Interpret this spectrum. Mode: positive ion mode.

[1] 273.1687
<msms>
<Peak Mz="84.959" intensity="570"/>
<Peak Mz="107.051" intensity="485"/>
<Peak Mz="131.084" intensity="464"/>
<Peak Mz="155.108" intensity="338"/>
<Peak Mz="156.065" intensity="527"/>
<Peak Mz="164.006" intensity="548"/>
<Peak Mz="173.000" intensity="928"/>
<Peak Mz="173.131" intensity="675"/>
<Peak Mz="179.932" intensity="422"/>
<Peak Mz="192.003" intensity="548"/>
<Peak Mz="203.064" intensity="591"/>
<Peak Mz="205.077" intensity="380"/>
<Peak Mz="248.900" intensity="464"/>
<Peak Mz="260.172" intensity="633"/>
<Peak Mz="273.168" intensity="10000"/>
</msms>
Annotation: Best ion formula, uncertain: C12H26NaO5+. A better scan would help confirm this. tR 3.0 min.

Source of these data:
Species: Homo sapiens
Mass spectrometer: maXis
Study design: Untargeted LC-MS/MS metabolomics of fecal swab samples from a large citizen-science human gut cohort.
Material: feces
Clinical group: unhealthy (not otherwise specified)
Extract: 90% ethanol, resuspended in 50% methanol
Study: AmericanGut3K dataset
